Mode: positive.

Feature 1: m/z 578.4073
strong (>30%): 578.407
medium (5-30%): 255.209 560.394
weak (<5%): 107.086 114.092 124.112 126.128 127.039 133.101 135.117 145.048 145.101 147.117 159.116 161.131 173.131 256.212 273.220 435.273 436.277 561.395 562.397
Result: Likely CC1CCC2(NC1)OC1CC3C4CCC5CC(OC6OC(CO)C(O)C(O)C6O)CCC5(C)C4CCC3(C)C1C2C or a close isomer (C33H55NO7, [M+H]+). Likely class: Steroids and steroid derivatives. Retention time: 3.5 min.
Candidates for C33H55NO7 [M+H]+, with the chance of each: CC1CCC2(NC1)OC1CC3C4CCC5CC(OC6OC(CO)C(O)C(O)C6O)CCC5(C)C4CCC3(C)C1C2C 0.71 | none of these 0.29
Peak formulas, by exact mass: 578.407 C33H56NO7+ (precursor) | 560.394 C33H54NO6+ loss of H2O | 435.273 C25H39O6+ | 273.220 C19H29O+ | 255.209 C19H27+ | 173.131 C13H17+ | 161.131 C12H17+ | 159.116 C12H15+ | 147.117 C11H15+ | 145.101 C11H13+ | 145.048 C6H9O4+ | 133.101 C10H13+ | 126.128 C8H16N+ | 124.112 C8H14N+ | 114.092 C6H12NO+

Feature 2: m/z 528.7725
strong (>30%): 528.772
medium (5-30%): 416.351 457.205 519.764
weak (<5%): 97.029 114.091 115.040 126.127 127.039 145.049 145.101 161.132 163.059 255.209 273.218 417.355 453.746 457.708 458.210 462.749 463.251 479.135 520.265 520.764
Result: Low-mass fragments fit 145.101 C11H13+, 126.127 C8H16N+, 97.029 C5H5O2+. Retention time: 3.5 min.

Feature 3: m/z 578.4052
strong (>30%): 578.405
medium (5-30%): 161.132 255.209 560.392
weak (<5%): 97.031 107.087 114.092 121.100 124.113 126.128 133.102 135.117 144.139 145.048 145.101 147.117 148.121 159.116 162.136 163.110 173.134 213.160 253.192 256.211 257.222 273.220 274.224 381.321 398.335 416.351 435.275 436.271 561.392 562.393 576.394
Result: Likely CC1CCC2(NC1)OC1CC3C4CCC5CC(OC6OC(CO)C(O)C(O)C6O)CCC5(C)C4CCC3(C)C1C2C or a close isomer (C33H55NO7, [M+H]+). Retention time: 3.5 min.
Candidates for C33H55NO7 [M+H]+, with the chance of each: CC1CCC2(NC1)OC1CC3C4CCC5CC(OC6OC(CO)C(O)C(O)C6O)CCC5(C)C4CCC3(C)C1C2C 0.71 | none of these 0.29
Peak formulas, by exact mass: 578.405 C33H56NO7+ (precursor) | 560.392 C33H54NO6+ loss of H2O | 436.271 C24H38NO6+ | 435.275 C25H39O6+ | 416.351 C27H46NO2+ | 273.220 C19H29O+ | 255.209 C19H27+ | 161.132 C12H17+ | 159.116 C12H15+ | 147.117 C11H15+ | 145.101 C11H13+ | 145.048 C6H9O4+ | 144.139 C8H18NO+ | 135.117 C10H15+ | 133.102 C10H13+ | 126.128 C8H16N+ | 124.113 C8H14N+ | 121.100 C9H13+ | 114.092 C6H12NO+

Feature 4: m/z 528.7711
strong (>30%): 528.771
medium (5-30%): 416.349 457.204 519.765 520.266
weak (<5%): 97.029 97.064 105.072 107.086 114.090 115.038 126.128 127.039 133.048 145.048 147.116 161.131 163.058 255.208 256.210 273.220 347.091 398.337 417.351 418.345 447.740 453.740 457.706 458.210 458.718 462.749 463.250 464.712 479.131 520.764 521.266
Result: Low-mass fragments fit 126.128 C8H16N+, 107.086 C8H11+. Retention time: 3.5 min.

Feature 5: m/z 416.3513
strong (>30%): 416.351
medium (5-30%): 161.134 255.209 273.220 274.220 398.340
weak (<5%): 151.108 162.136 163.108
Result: Tentatively Tomatidine, CC1CCC2(NC1)OC1CC3C4CCC5CC(O)CCC5(C)C4CCC3(C)C1C2C or a related isomer (C27H45NO2, [M+H]+). This scan alone may not settle the call. Retention time: 3.5 min.
Candidates for C27H45NO2 [M+H]+, with the chance of each: Tomatidine, CC1CCC2(NC1)OC1CC3C4CCC5CC(O)CCC5(C)C4CCC3(C)C1C2C 0.27 | CC(CN)CCC1OC2CC3C4CC=C5CC(O)CCC5(C)C4CCC3(C)C2C1C 0.03 | none of these 0.70
Peak formulas, by exact mass: 416.351 C27H46NO2+ (precursor) | 398.340 C27H44NO+ loss of H2O | 273.220 C19H29O+ | 255.209 C19H27+

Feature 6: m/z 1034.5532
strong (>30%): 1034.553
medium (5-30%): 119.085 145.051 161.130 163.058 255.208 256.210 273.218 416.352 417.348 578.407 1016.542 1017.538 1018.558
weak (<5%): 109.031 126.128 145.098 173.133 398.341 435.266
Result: The ion is C50H84NO21+. Retention time: 3.5 min.

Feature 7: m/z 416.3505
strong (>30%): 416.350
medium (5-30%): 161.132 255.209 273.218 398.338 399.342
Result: The ion is C27H46NO2+. This scan alone may not settle the call. Retention time: 3.5 min.

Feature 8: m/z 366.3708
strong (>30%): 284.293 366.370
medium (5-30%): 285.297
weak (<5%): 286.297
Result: Likely N-cyclohexyloctadecanamide, CCCCCCCCCCCCCCCCCC(=O)NC1CCCCC1 or a close isomer (C24H47NO, [M+H]+). Likely class: Fatty Acyls. Retention time: 8.9 min.
Candidates for C24H47NO [M+H]+, with the chance of each: N-cyclohexyloctadecanamide, CCCCCCCCCCCCCCCCCC(=O)NC1CCCCC1 0.78 | none of these 0.22
Peak formulas, by exact mass: 366.370 C24H48NO+ (precursor) | 284.293 C18H38NO+ loss of C6H10

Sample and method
Species: Solanum lycopersicum
Acquired on: maXis
Method: maXis QTOF, C18, positive mode
Project: 3D Nightshade MaXis
